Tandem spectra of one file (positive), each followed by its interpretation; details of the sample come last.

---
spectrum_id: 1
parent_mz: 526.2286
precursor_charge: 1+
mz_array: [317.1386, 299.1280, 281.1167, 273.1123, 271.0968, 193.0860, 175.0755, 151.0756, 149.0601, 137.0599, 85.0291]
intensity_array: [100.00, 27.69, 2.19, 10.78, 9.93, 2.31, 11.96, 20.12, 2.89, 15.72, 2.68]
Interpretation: [M+NH4]+ of C25H32O11; a weak lead is 4,7'-Epoxy-3'-methoxy-4',5,9,9'-lignanetetrol 9'-glucoside, COc1cc(C2Oc3c(O)cc(CCCO)cc3C2COC2OC(CO)C(O)C(O)C2O)ccc1O or something close to it. Confidence 0.52. tR 215 s.
Peak assignments: 137.0599 = C8H9O2+; 151.0756 = C9H11O2+; 175.0755 = C11H11O2+; 271.0968 = C16H15O4+; 273.1123 = C16H17O4+; 299.1280 = C18H19O4+; 317.1386 = C18H21O5+
Chance of each structure for C25H32O11 [M+NH4]+: 4,7'-Epoxy-3'-methoxy-4',5,9,9'-lignanetetrol 9'-glucoside, COc1cc(C2Oc3c(O)cc(CCCO)cc3C2COC2OC(CO)C(O)C(O)C2O)ccc1O, p=28%; Massonianoside D, COc1cc(C2Oc3c(O)cc(CCCO)cc3C2CO)ccc1OC1OC(CO)C(O)C(O)C1O, p=4%; not listed, p=68%

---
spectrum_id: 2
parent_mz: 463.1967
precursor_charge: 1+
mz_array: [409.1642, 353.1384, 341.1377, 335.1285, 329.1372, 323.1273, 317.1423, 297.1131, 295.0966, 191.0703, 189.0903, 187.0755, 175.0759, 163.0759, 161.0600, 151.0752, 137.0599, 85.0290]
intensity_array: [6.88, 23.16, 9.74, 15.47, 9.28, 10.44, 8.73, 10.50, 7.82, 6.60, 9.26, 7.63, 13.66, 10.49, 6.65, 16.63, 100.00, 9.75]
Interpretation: Ion formula probably C24H31O9+. Confidence 0.81. tR 238 s.
Peak assignments: 85.0290 = C4H5O2+; 137.0599 = C8H9O2+; 151.0752 = C9H11O2+; 161.0600 = C10H9O2+; 163.0759 = C10H11O2+; 175.0759 = C11H11O2+; 187.0755 = C12H11O2+; 189.0903 = C12H13O2+; 191.0703 = C11H11O3+; 297.1131 = C18H17O4+; 329.1372 = C19H21O5+; 335.1285 = C21H19O4+; 341.1377 = C20H21O5+; 353.1384 = C21H21O5+; 409.1642 = C24H25O6+ (loss of 3 H2O)

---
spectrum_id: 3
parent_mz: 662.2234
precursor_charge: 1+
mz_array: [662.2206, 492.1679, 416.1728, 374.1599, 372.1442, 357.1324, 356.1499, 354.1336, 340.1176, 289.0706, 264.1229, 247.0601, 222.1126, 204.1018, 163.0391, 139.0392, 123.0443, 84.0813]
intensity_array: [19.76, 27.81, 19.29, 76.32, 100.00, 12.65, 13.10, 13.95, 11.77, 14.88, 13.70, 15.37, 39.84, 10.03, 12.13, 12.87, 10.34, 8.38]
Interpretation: C35H36NO12+; most likely C35H35NO12 as [M+H]+. No structure assigned. A better scan would help confirm this. Confidence 0.89. tR 221 s.
Peak assignments: 84.0813 = C5H10N+; 123.0443 = C7H7O2+; 139.0392 = C7H7O3+; 163.0391 = C9H7O3+; 204.1018 = C12H14NO2+; 222.1126 = C12H16NO3+; 247.0601 = C13H11O5+; 264.1229 = C14H18NO4+; 289.0706 = C15H13O6+; 340.1176 = C19H18NO5+; 354.1336 = C20H20NO5+; 356.1499 = C20H22NO5+; 357.1324 = C20H21O6+; 372.1442 = C20H22NO6+; 374.1599 = C20H24NO6+; 416.1728 = C22H26NO7+; 492.1679 = C27H26NO8+; 662.2206 = precursor

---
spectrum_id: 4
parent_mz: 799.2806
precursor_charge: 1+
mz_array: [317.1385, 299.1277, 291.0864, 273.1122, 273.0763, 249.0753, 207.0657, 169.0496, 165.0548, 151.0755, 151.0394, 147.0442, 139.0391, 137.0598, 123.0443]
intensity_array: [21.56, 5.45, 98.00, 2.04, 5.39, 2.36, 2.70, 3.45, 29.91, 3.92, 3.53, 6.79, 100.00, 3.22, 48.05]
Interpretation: Ion formula probably C38H48NaO17+. Another ion of the same compound would help confirm this. Confidence 0.51. tR 226 s.
Peak assignments: 123.0443 = C7H7O2+; 139.0391 = C7H7O3+; 147.0442 = C9H7O2+; 165.0548 = C9H9O3+; 273.0763 = C15H13O5+; 291.0864 = C15H15O6+; 299.1277 = C18H19O4+; 317.1385 = C18H21O5+

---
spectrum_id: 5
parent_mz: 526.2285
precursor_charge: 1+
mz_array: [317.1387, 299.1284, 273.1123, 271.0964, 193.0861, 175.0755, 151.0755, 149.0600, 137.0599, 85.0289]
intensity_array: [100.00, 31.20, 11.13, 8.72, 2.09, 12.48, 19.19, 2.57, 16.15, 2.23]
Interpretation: [M+NH4]+ of C25H32O11; a weak lead is 4,7'-Epoxy-3'-methoxy-4',5,9,9'-lignanetetrol 9'-glucoside, COc1cc(C2Oc3c(O)cc(CCCO)cc3C2COC2OC(CO)C(O)C(O)C2O)ccc1O or something close to it. Likely class: 2-arylbenzofuran flavonoids. Confidence 0.52. tR 217 s.
Peak assignments: 137.0599 = C8H9O2+; 151.0755 = C9H11O2+; 175.0755 = C11H11O2+; 271.0964 = C16H15O4+; 273.1123 = C16H17O4+; 299.1284 = C18H19O4+; 317.1387 = C18H21O5+
Chance of each structure for C25H32O11 [M+NH4]+: 4,7'-Epoxy-3'-methoxy-4',5,9,9'-lignanetetrol 9'-glucoside, COc1cc(C2Oc3c(O)cc(CCCO)cc3C2COC2OC(CO)C(O)C(O)C2O)ccc1O, p=28%; Massonianoside D, COc1cc(C2Oc3c(O)cc(CCCO)cc3C2CO)ccc1OC1OC(CO)C(O)C(O)C1O, p=4%; not listed, p=68%

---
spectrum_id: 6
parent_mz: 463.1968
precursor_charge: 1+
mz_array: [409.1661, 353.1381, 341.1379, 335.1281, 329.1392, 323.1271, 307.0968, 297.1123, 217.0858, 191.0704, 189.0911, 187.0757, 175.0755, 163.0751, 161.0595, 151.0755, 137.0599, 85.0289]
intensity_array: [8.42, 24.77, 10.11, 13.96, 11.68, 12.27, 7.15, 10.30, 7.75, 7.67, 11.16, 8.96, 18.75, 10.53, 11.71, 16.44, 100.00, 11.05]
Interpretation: Ion formula probably C24H31O9+. Confidence 0.81. tR 239 s.
Peak assignments: 85.0289 = C4H5O2+; 137.0599 = C8H9O2+; 151.0755 = C9H11O2+; 161.0595 = C10H9O2+; 163.0751 = C10H11O2+; 175.0755 = C11H11O2+; 187.0757 = C12H11O2+; 189.0911 = C12H13O2+; 191.0704 = C11H11O3+; 217.0858 = C13H13O3+; 297.1123 = C18H17O4+; 329.1392 = C19H21O5+; 335.1281 = C21H19O4+; 341.1379 = C20H21O5+; 353.1381 = C21H21O5+; 409.1661 = C24H25O6+ (loss of 3 H2O)

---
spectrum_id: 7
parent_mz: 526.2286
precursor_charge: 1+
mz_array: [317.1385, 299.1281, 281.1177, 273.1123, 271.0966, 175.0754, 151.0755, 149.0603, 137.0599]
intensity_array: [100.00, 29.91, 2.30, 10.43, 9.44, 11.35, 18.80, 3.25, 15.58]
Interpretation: [M+NH4]+ of C25H32O11; a weak lead is 4,7'-Epoxy-3'-methoxy-4',5,9,9'-lignanetetrol 9'-glucoside, COc1cc(C2Oc3c(O)cc(CCCO)cc3C2COC2OC(CO)C(O)C(O)C2O)ccc1O or something close to it. Likely class: 2-arylbenzofuran flavonoids. Confidence 0.52. tR 216 s.
Peak assignments: 137.0599 = C8H9O2+; 151.0755 = C9H11O2+; 175.0754 = C11H11O2+; 271.0966 = C16H15O4+; 273.1123 = C16H17O4+; 299.1281 = C18H19O4+; 317.1385 = C18H21O5+
Chance of each structure for C25H32O11 [M+NH4]+: 4,7'-Epoxy-3'-methoxy-4',5,9,9'-lignanetetrol 9'-glucoside, COc1cc(C2Oc3c(O)cc(CCCO)cc3C2COC2OC(CO)C(O)C(O)C2O)ccc1O, p=28%; Massonianoside D, COc1cc(C2Oc3c(O)cc(CCCO)cc3C2CO)ccc1OC1OC(CO)C(O)C(O)C1O, p=4%; not listed, p=68%

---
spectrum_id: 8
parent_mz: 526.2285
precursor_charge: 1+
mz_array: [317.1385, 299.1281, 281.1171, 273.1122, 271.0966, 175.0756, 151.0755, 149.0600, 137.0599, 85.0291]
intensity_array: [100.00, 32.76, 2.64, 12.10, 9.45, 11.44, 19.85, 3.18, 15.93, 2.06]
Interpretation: [M+NH4]+ of C25H32O11; a weak lead is 4,7'-Epoxy-3'-methoxy-4',5,9,9'-lignanetetrol 9'-glucoside, COc1cc(C2Oc3c(O)cc(CCCO)cc3C2COC2OC(CO)C(O)C(O)C2O)ccc1O or something close to it. Likely class: 2-arylbenzofuran flavonoids. Confidence 0.52. tR 208 s.
Peak assignments: 137.0599 = C8H9O2+; 151.0755 = C9H11O2+; 175.0756 = C11H11O2+; 271.0966 = C16H15O4+; 273.1122 = C16H17O4+; 299.1281 = C18H19O4+; 317.1385 = C18H21O5+
Chance of each structure for C25H32O11 [M+NH4]+: 4,7'-Epoxy-3'-methoxy-4',5,9,9'-lignanetetrol 9'-glucoside, COc1cc(C2Oc3c(O)cc(CCCO)cc3C2COC2OC(CO)C(O)C(O)C2O)ccc1O, p=28%; Massonianoside D, COc1cc(C2Oc3c(O)cc(CCCO)cc3C2CO)ccc1OC1OC(CO)C(O)C(O)C1O, p=4%; not listed, p=68%

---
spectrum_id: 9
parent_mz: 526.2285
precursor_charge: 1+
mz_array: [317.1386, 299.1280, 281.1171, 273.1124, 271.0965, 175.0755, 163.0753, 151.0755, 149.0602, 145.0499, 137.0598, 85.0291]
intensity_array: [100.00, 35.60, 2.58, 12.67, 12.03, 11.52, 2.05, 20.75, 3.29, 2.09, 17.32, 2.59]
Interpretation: [M+NH4]+ of C25H32O11; a weak lead is 4,7'-Epoxy-3'-methoxy-4',5,9,9'-lignanetetrol 9'-glucoside, COc1cc(C2Oc3c(O)cc(CCCO)cc3C2COC2OC(CO)C(O)C(O)C2O)ccc1O or something close to it. Likely class: 2-arylbenzofuran flavonoids. Confidence 0.52. tR 224 s.
Peak assignments: 137.0598 = C8H9O2+; 151.0755 = C9H11O2+; 175.0755 = C11H11O2+; 271.0965 = C16H15O4+; 273.1124 = C16H17O4+; 299.1280 = C18H19O4+; 317.1386 = C18H21O5+
Chance of each structure for C25H32O11 [M+NH4]+: 4,7'-Epoxy-3'-methoxy-4',5,9,9'-lignanetetrol 9'-glucoside, COc1cc(C2Oc3c(O)cc(CCCO)cc3C2COC2OC(CO)C(O)C(O)C2O)ccc1O, p=28%; Massonianoside D, COc1cc(C2Oc3c(O)cc(CCCO)cc3C2CO)ccc1OC1OC(CO)C(O)C(O)C1O, p=4%; not listed, p=68%

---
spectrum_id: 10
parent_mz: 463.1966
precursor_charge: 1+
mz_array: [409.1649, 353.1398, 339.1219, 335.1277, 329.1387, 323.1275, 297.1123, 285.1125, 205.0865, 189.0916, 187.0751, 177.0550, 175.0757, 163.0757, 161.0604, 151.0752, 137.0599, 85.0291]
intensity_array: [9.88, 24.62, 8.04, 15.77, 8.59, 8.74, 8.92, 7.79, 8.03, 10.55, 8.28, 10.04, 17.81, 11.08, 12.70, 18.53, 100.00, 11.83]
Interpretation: Ion formula probably C24H31O9+. Confidence 0.81. tR 240 s.
Peak assignments: 85.0291 = C4H5O2+; 137.0599 = C8H9O2+; 151.0752 = C9H11O2+; 161.0604 = C10H9O2+; 163.0757 = C10H11O2+; 175.0757 = C11H11O2+; 177.0550 = C10H9O3+; 187.0751 = C12H11O2+; 189.0916 = C12H13O2+; 205.0865 = C12H13O3+; 285.1125 = C17H17O4+; 297.1123 = C18H17O4+; 329.1387 = C19H21O5+; 335.1277 = C21H19O4+; 353.1398 = C21H21O5+; 409.1649 = C24H25O6+ (loss of 3 H2O)

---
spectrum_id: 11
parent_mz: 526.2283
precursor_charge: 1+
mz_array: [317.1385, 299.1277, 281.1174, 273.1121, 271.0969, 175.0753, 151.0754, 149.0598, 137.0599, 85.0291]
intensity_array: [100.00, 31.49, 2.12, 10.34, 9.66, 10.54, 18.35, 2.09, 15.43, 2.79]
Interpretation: [M+NH4]+ of C25H32O11; a weak lead is 4,7'-Epoxy-3'-methoxy-4',5,9,9'-lignanetetrol 9'-glucoside, COc1cc(C2Oc3c(O)cc(CCCO)cc3C2COC2OC(CO)C(O)C(O)C2O)ccc1O or something close to it. Likely class: 2-arylbenzofuran flavonoids. Confidence 0.52. tR 218 s.
Peak assignments: 137.0599 = C8H9O2+; 151.0754 = C9H11O2+; 175.0753 = C11H11O2+; 271.0969 = C16H15O4+; 273.1121 = C16H17O4+; 299.1277 = C18H19O4+; 317.1385 = C18H21O5+
Chance of each structure for C25H32O11 [M+NH4]+: 4,7'-Epoxy-3'-methoxy-4',5,9,9'-lignanetetrol 9'-glucoside, COc1cc(C2Oc3c(O)cc(CCCO)cc3C2COC2OC(CO)C(O)C(O)C2O)ccc1O, p=28%; Massonianoside D, COc1cc(C2Oc3c(O)cc(CCCO)cc3C2CO)ccc1OC1OC(CO)C(O)C(O)C1O, p=4%; not listed, p=68%

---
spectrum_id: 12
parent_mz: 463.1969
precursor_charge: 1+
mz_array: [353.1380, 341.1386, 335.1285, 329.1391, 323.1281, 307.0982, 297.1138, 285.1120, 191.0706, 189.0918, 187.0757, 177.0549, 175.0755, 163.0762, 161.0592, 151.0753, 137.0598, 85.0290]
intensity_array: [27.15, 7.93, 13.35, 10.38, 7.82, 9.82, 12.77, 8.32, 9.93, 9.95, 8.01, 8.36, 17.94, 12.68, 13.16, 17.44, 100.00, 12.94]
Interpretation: Ion formula probably C24H31O9+. Confidence 0.81. tR 233 s.
Peak assignments: 85.0290 = C4H5O2+; 137.0598 = C8H9O2+; 151.0753 = C9H11O2+; 161.0592 = C10H9O2+; 163.0762 = C10H11O2+; 175.0755 = C11H11O2+; 177.0549 = C10H9O3+; 187.0757 = C12H11O2+; 189.0918 = C12H13O2+; 191.0706 = C11H11O3+; 285.1120 = C17H17O4+; 297.1138 = C18H17O4+; 329.1391 = C19H21O5+; 335.1285 = C21H19O4+; 341.1386 = C20H21O5+; 353.1380 = C21H21O5+

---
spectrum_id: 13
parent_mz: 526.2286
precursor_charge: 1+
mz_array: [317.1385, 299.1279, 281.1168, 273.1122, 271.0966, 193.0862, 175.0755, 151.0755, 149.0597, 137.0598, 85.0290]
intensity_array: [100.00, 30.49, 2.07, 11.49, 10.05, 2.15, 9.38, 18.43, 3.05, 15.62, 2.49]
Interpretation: [M+NH4]+ of C25H32O11; a weak lead is 4,7'-Epoxy-3'-methoxy-4',5,9,9'-lignanetetrol 9'-glucoside, COc1cc(C2Oc3c(O)cc(CCCO)cc3C2COC2OC(CO)C(O)C(O)C2O)ccc1O or something close to it. Confidence 0.52. tR 209 s.
Peak assignments: 137.0598 = C8H9O2+; 151.0755 = C9H11O2+; 175.0755 = C11H11O2+; 271.0966 = C16H15O4+; 273.1122 = C16H17O4+; 299.1279 = C18H19O4+; 317.1385 = C18H21O5+
Chance of each structure for C25H32O11 [M+NH4]+: 4,7'-Epoxy-3'-methoxy-4',5,9,9'-lignanetetrol 9'-glucoside, COc1cc(C2Oc3c(O)cc(CCCO)cc3C2COC2OC(CO)C(O)C(O)C2O)ccc1O, p=28%; Massonianoside D, COc1cc(C2Oc3c(O)cc(CCCO)cc3C2CO)ccc1OC1OC(CO)C(O)C(O)C1O, p=4%; not listed, p=68%

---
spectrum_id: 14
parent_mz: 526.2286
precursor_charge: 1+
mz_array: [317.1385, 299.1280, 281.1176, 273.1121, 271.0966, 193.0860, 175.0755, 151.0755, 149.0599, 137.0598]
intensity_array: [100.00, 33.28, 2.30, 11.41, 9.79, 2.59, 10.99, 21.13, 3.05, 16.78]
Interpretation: [M+NH4]+ of C25H32O11; a weak lead is 4,7'-Epoxy-3'-methoxy-4',5,9,9'-lignanetetrol 9'-glucoside, COc1cc(C2Oc3c(O)cc(CCCO)cc3C2COC2OC(CO)C(O)C(O)C2O)ccc1O or something close to it. Likely class: 2-arylbenzofuran flavonoids. Confidence 0.52. tR 225 s.
Peak assignments: 137.0598 = C8H9O2+; 151.0755 = C9H11O2+; 175.0755 = C11H11O2+; 271.0966 = C16H15O4+; 273.1121 = C16H17O4+; 299.1280 = C18H19O4+; 317.1385 = C18H21O5+
Chance of each structure for C25H32O11 [M+NH4]+: 4,7'-Epoxy-3'-methoxy-4',5,9,9'-lignanetetrol 9'-glucoside, COc1cc(C2Oc3c(O)cc(CCCO)cc3C2COC2OC(CO)C(O)C(O)C2O)ccc1O, p=28%; Massonianoside D, COc1cc(C2Oc3c(O)cc(CCCO)cc3C2CO)ccc1OC1OC(CO)C(O)C(O)C1O, p=4%; not listed, p=68%

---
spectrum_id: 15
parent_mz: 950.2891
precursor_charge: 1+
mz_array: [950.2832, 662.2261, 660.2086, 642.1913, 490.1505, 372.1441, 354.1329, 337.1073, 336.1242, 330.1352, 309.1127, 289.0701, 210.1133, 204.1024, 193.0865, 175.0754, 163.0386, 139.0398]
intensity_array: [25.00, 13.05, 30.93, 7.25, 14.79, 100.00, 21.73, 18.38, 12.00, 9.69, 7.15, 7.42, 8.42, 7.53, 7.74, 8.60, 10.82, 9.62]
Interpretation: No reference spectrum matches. No formula scored well. By mass alone: 139.0398 C7H7O3+. tR 217 s.

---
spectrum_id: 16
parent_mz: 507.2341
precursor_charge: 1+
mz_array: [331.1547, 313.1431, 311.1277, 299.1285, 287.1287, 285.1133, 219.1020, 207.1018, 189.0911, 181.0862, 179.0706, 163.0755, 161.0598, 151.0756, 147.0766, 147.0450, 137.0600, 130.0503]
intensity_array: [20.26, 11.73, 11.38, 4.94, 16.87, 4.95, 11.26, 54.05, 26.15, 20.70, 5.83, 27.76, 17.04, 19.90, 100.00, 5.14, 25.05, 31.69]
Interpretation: Ion formula probably C25H35N2O9+. Another ion of the same compound would help confirm this. Confidence 0.60. tR 239 s.
Peak assignments: 130.0503 = C5H8NO3+; 137.0600 = C8H9O2+; 147.0450 = C9H7O2+; 147.0766 = C5H11N2O3+; 151.0756 = C9H11O2+; 161.0598 = C10H9O2+; 163.0755 = C10H11O2+; 179.0706 = C10H11O3+; 181.0862 = C10H13O3+; 189.0911 = C12H13O2+; 207.1018 = C12H15O3+; 219.1020 = C13H15O3+; 285.1133 = C17H17O4+; 287.1287 = C17H19O4+; 299.1285 = C18H19O4+; 311.1277 = C19H19O4+; 313.1431 = C19H21O4+; 331.1547 = C19H23O5+

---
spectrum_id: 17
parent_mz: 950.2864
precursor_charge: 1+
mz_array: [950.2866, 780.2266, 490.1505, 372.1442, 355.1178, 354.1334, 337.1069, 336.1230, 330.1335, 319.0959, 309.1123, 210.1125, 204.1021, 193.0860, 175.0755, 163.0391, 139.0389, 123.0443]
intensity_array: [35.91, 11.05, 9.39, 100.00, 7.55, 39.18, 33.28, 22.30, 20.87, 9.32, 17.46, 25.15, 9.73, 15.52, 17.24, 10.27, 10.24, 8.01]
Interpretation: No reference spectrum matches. No formula scored well. By mass alone: 123.0443 C7H7O2+. tR 211 s.

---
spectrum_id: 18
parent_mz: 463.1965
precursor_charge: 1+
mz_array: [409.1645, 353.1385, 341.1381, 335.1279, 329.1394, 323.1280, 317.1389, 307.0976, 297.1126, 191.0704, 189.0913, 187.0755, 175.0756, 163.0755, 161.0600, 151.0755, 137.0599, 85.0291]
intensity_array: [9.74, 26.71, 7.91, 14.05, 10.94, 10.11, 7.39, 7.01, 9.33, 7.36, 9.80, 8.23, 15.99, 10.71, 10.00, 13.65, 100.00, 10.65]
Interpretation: Ion formula probably C24H31O9+. Confidence 0.81. tR 248 s.
Peak assignments: 85.0291 = C4H5O2+; 137.0599 = C8H9O2+; 151.0755 = C9H11O2+; 161.0600 = C10H9O2+; 163.0755 = C10H11O2+; 175.0756 = C11H11O2+; 187.0755 = C12H11O2+; 189.0913 = C12H13O2+; 191.0704 = C11H11O3+; 297.1126 = C18H17O4+; 317.1389 = C18H21O5+; 329.1394 = C19H21O5+; 335.1279 = C21H19O4+; 341.1381 = C20H21O5+; 353.1385 = C21H21O5+; 409.1645 = C24H25O6+ (loss of 3 H2O)

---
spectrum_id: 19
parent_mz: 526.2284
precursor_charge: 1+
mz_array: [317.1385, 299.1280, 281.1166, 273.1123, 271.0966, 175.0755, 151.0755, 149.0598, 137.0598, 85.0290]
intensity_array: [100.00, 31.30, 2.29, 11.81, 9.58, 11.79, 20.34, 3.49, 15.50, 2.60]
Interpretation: [M+NH4]+ of C25H32O11; a weak lead is 4,7'-Epoxy-3'-methoxy-4',5,9,9'-lignanetetrol 9'-glucoside, COc1cc(C2Oc3c(O)cc(CCCO)cc3C2COC2OC(CO)C(O)C(O)C2O)ccc1O or something close to it. Likely class: 2-arylbenzofuran flavonoids. Confidence 0.52. tR 212 s.
Peak assignments: 137.0598 = C8H9O2+; 151.0755 = C9H11O2+; 175.0755 = C11H11O2+; 271.0966 = C16H15O4+; 273.1123 = C16H17O4+; 299.1280 = C18H19O4+; 317.1385 = C18H21O5+
Chance of each structure for C25H32O11 [M+NH4]+: 4,7'-Epoxy-3'-methoxy-4',5,9,9'-lignanetetrol 9'-glucoside, COc1cc(C2Oc3c(O)cc(CCCO)cc3C2COC2OC(CO)C(O)C(O)C2O)ccc1O, p=28%; Massonianoside D, COc1cc(C2Oc3c(O)cc(CCCO)cc3C2CO)ccc1OC1OC(CO)C(O)C(O)C1O, p=4%; not listed, p=68%

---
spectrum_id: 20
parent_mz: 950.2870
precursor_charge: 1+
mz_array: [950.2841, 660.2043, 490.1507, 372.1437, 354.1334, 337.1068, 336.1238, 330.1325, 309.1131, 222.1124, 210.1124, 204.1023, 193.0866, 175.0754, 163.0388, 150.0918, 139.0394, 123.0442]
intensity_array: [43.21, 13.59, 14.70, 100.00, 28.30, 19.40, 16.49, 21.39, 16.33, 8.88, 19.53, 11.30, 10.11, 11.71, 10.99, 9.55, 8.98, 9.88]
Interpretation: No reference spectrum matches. No formula scored well. By mass alone: 150.0918 C9H12NO+, 139.0394 C7H7O3+, 123.0442 C7H7O2+. tR 224 s.

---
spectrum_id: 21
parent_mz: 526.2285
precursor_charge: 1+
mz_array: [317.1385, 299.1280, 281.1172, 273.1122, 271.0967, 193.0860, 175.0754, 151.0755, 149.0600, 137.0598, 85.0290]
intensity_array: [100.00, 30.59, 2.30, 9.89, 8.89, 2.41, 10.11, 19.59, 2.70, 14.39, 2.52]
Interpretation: [M+NH4]+ of C25H32O11; a weak lead is 4,7'-Epoxy-3'-methoxy-4',5,9,9'-lignanetetrol 9'-glucoside, COc1cc(C2Oc3c(O)cc(CCCO)cc3C2COC2OC(CO)C(O)C(O)C2O)ccc1O or something close to it. Likely class: 2-arylbenzofuran flavonoids. Confidence 0.52. tR 213 s.
Peak assignments: 137.0598 = C8H9O2+; 151.0755 = C9H11O2+; 175.0754 = C11H11O2+; 271.0967 = C16H15O4+; 273.1122 = C16H17O4+; 299.1280 = C18H19O4+; 317.1385 = C18H21O5+
Chance of each structure for C25H32O11 [M+NH4]+: 4,7'-Epoxy-3'-methoxy-4',5,9,9'-lignanetetrol 9'-glucoside, COc1cc(C2Oc3c(O)cc(CCCO)cc3C2COC2OC(CO)C(O)C(O)C2O)ccc1O, p=28%; Massonianoside D, COc1cc(C2Oc3c(O)cc(CCCO)cc3C2CO)ccc1OC1OC(CO)C(O)C(O)C1O, p=4%; not listed, p=68%

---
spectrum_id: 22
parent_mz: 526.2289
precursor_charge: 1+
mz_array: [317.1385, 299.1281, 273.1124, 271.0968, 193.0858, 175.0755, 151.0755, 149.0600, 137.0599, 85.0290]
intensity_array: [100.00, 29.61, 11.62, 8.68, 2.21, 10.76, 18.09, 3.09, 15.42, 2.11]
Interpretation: [M+NH4]+ of C25H32O11; a weak lead is 4,7'-Epoxy-3'-methoxy-4',5,9,9'-lignanetetrol 9'-glucoside, COc1cc(C2Oc3c(O)cc(CCCO)cc3C2COC2OC(CO)C(O)C(O)C2O)ccc1O or something close to it. Likely class: 2-arylbenzofuran flavonoids. Confidence 0.52. tR 227 s.
Peak assignments: 137.0599 = C8H9O2+; 151.0755 = C9H11O2+; 175.0755 = C11H11O2+; 271.0968 = C16H15O4+; 273.1124 = C16H17O4+; 299.1281 = C18H19O4+; 317.1385 = C18H21O5+
Chance of each structure for C25H32O11 [M+NH4]+: 4,7'-Epoxy-3'-methoxy-4',5,9,9'-lignanetetrol 9'-glucoside, COc1cc(C2Oc3c(O)cc(CCCO)cc3C2COC2OC(CO)C(O)C(O)C2O)ccc1O, p=28%; Massonianoside D, COc1cc(C2Oc3c(O)cc(CCCO)cc3C2CO)ccc1OC1OC(CO)C(O)C(O)C1O, p=4%; not listed, p=68%

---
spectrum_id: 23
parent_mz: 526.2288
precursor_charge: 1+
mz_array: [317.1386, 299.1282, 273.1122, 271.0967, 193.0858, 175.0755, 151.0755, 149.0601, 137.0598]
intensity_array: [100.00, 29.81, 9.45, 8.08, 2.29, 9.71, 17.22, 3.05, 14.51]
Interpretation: [M+NH4]+ of C25H32O11; a weak lead is 4,7'-Epoxy-3'-methoxy-4',5,9,9'-lignanetetrol 9'-glucoside, COc1cc(C2Oc3c(O)cc(CCCO)cc3C2COC2OC(CO)C(O)C(O)C2O)ccc1O or something close to it. Likely class: 2-arylbenzofuran flavonoids. Confidence 0.52. tR 228 s.
Peak assignments: 137.0598 = C8H9O2+; 151.0755 = C9H11O2+; 175.0755 = C11H11O2+; 271.0967 = C16H15O4+; 273.1122 = C16H17O4+; 299.1282 = C18H19O4+; 317.1386 = C18H21O5+
Chance of each structure for C25H32O11 [M+NH4]+: 4,7'-Epoxy-3'-methoxy-4',5,9,9'-lignanetetrol 9'-glucoside, COc1cc(C2Oc3c(O)cc(CCCO)cc3C2COC2OC(CO)C(O)C(O)C2O)ccc1O, p=28%; Massonianoside D, COc1cc(C2Oc3c(O)cc(CCCO)cc3C2CO)ccc1OC1OC(CO)C(O)C(O)C1O, p=4%; not listed, p=68%

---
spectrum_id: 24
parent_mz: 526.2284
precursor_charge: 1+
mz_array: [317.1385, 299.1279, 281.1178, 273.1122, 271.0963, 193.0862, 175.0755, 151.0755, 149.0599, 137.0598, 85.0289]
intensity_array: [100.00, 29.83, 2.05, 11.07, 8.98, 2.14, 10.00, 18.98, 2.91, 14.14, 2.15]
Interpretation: [M+NH4]+ of C25H32O11; a weak lead is 4,7'-Epoxy-3'-methoxy-4',5,9,9'-lignanetetrol 9'-glucoside, COc1cc(C2Oc3c(O)cc(CCCO)cc3C2COC2OC(CO)C(O)C(O)C2O)ccc1O or something close to it. Likely class: 2-arylbenzofuran flavonoids. Confidence 0.52. tR 211 s.
Peak assignments: 137.0598 = C8H9O2+; 151.0755 = C9H11O2+; 175.0755 = C11H11O2+; 271.0963 = C16H15O4+; 273.1122 = C16H17O4+; 299.1279 = C18H19O4+; 317.1385 = C18H21O5+
Chance of each structure for C25H32O11 [M+NH4]+: 4,7'-Epoxy-3'-methoxy-4',5,9,9'-lignanetetrol 9'-glucoside, COc1cc(C2Oc3c(O)cc(CCCO)cc3C2COC2OC(CO)C(O)C(O)C2O)ccc1O, p=28%; Massonianoside D, COc1cc(C2Oc3c(O)cc(CCCO)cc3C2CO)ccc1OC1OC(CO)C(O)C(O)C1O, p=4%; not listed, p=68%

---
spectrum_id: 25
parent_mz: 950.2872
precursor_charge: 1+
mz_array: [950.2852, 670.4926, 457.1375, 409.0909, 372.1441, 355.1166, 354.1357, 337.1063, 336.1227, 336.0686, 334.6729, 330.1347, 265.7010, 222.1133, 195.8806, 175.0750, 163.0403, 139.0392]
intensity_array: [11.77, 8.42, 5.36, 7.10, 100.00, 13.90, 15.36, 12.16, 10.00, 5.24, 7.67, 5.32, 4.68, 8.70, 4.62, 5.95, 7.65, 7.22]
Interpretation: Ion formula probably C41H53NNaO23+. Another ion of the same compound would help confirm this. Confidence 0.61. tR 214 s.
Peak assignments: 139.0392 = C7H7O3+; 175.0750 = C11H11O2+; 222.1133 = C12H16NO3+; 330.1347 = C18H20NO5+; 336.0686 = C13H15NNaO8+; 950.2852 = precursor

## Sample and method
Sample origin: Pinus banksiana
Instrument: Orbitrap Fusion
Setting: botanical garden, adult live plants
Material: flower
Study: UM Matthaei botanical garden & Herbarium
Tags: Plant peptides
MassIVE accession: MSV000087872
